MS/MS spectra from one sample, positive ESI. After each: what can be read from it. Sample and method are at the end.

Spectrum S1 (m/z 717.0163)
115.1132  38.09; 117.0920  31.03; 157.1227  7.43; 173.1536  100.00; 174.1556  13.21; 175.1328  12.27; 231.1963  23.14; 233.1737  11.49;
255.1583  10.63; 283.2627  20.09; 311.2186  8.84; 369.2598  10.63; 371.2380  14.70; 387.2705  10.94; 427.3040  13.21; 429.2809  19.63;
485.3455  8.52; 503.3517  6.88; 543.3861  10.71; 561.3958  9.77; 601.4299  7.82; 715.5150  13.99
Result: Small ions: 157.1227 C9H17O2+, 117.0920 C6H13O2+. RT 9.2 min.

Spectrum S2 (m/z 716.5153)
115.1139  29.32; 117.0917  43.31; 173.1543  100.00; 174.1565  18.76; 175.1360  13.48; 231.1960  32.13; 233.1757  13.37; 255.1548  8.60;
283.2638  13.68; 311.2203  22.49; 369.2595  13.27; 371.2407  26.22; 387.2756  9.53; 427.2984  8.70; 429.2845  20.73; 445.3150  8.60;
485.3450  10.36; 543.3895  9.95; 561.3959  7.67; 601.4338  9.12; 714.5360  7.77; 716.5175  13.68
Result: Small ions: 173.1543 C10H21O2+, 117.0917 C6H13O2+. RT 9.2 min.

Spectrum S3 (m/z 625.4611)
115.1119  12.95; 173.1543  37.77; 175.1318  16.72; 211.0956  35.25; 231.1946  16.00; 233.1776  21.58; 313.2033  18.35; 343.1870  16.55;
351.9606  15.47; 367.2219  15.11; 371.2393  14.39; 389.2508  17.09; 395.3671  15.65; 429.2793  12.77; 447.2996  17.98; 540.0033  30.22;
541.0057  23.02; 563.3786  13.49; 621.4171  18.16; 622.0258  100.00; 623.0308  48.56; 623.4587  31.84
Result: Small ions: 173.1543 C10H21O2+. RT 9.2 min.

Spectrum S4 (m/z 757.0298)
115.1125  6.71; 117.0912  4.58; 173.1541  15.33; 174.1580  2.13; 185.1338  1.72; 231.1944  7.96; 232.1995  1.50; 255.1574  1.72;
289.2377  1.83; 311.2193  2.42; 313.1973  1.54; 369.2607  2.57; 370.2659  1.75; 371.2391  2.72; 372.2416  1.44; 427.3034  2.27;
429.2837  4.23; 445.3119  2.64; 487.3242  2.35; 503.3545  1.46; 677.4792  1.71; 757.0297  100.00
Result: Small ions: 173.1541 C10H21O2+, 115.1125 C7H15O+. RT 9.3 min.

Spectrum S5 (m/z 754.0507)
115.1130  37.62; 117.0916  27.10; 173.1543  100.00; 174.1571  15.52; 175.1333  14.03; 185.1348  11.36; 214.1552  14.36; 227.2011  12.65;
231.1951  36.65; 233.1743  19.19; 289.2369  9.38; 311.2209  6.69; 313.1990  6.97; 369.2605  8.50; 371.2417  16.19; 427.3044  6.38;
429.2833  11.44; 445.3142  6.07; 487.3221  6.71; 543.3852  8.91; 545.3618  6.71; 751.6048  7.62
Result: Small ions: 173.1543 C10H21O2+, 117.0916 C6H13O2+. RT 9.3 min.

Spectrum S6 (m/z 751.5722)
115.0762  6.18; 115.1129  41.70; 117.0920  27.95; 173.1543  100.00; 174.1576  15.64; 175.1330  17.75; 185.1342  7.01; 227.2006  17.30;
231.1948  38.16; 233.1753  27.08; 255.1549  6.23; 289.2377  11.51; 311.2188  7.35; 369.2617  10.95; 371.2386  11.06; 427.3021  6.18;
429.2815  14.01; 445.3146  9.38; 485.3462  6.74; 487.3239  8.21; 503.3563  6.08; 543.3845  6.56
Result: Small ions: 173.1543 C10H21O2+, 117.0920 C6H13O2+, 115.0762 C6H11O2+. RT 9.3 min.

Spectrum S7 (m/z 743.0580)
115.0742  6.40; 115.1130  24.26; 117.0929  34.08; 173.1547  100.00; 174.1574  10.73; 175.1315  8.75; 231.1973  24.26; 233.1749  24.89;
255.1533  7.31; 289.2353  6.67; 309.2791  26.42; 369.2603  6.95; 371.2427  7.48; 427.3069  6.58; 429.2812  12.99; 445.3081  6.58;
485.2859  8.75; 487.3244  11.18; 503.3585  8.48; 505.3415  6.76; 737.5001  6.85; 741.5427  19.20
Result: Small ions: 173.1547 C10H21O2+. RT 9.3 min.

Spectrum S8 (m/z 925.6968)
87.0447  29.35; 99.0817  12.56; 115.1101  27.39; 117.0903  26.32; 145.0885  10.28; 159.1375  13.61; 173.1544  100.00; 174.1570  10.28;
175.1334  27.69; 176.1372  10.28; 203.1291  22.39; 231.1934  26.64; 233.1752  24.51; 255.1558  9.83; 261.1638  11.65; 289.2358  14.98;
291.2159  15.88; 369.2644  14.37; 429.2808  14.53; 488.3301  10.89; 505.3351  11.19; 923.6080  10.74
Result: Small ions: 173.1544 C10H21O2+, 87.0447 C4H7O2+. RT 9.3 min.

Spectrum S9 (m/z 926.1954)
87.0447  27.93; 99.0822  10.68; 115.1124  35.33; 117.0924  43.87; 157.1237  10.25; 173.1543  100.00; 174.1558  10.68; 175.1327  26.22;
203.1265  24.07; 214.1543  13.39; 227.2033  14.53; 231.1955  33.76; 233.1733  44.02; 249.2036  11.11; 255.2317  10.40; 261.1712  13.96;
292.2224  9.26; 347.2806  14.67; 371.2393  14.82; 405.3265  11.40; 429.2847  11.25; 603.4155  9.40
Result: Small ions: 173.1543 C10H21O2+, 115.1124 C7H15O+, 87.0447 C4H7O2+. RT 9.3 min.

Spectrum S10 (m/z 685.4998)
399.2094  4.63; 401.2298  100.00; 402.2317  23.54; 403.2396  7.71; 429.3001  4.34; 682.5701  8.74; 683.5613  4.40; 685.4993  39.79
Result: Best ion formula, uncertain: C40H70NaO7+. Estimated probability 0.64. RT 9.4 min.
Peaks:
- m/z 401.2298 C22H34NaO5+
- m/z 685.4993 C40H70NaO7+ (precursor)

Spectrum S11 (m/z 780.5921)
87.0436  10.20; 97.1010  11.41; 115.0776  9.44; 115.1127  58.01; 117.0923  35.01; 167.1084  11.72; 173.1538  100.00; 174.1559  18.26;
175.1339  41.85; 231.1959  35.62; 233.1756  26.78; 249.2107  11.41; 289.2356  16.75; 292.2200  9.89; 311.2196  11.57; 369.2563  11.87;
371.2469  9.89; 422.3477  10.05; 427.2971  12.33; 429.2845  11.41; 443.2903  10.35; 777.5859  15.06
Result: Small ions: 115.1127 C7H15O+, 97.1010 C7H13+, 87.0436 C4H7O2+. RT 9.4 min.

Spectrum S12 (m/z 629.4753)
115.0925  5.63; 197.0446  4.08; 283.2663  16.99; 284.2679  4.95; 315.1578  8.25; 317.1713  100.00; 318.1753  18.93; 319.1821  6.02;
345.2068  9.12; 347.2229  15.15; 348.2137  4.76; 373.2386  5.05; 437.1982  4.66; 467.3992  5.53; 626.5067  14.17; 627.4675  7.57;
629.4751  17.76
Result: Best ion formula, uncertain: C37H66NaO6+. Another ion of the same compound would help confirm this. Estimated probability 0.67. RT 9.4 min.
Peaks:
- m/z 197.0446 C9H9O5+
- m/z 317.1713 C17H26NaO4+
- m/z 345.2068 C21H29O4+
- m/z 347.2229 C21H31O4+
- m/z 629.4751 C37H66NaO6+ (precursor)

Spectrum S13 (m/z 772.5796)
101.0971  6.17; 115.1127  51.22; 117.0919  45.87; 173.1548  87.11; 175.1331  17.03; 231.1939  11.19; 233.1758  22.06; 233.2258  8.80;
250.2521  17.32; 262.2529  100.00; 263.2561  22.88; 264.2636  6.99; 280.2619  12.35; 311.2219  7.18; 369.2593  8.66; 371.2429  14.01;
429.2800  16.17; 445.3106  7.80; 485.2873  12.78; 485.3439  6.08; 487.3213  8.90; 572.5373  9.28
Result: Small ions: 173.1548 C10H21O2+, 117.0919 C6H13O2+, 115.1127 C7H15O+, 101.0971 C6H13O+. RT 9.5 min.

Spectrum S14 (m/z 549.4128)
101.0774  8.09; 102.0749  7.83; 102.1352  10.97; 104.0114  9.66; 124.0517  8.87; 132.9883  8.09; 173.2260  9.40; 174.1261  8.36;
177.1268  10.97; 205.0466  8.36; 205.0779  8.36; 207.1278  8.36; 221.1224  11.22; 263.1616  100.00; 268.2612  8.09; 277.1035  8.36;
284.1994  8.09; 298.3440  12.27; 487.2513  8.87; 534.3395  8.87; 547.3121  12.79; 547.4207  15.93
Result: Likely formula C31H58O6 ([M+Na]+, ion C31H58NaO6+). Class: Glycerolipids. This scan alone may not settle the call. Estimated probability 0.90. RT 9.5 min.
Peaks:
- m/z 177.1268 C12H17O+
- m/z 263.1616 C14H24NaO3+

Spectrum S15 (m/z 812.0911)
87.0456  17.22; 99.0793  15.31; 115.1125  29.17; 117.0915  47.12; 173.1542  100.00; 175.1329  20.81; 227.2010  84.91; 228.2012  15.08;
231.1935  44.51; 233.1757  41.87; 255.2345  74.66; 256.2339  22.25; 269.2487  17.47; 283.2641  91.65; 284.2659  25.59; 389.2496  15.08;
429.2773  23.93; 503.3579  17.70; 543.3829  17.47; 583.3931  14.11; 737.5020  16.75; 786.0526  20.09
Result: Small ions: 173.1542 C10H21O2+, 117.0915 C6H13O2+, 115.1125 C7H15O+. RT 9.6 min.

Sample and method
Sample origin: Homo sapiens
Acquired on: maXis
Treatment: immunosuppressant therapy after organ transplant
Side: Left
Method: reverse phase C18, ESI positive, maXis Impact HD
Time: lab visit
Clinical group: transplant recipients, chronic illness
Extract: methanol 100%
Material: hand skin swab
Data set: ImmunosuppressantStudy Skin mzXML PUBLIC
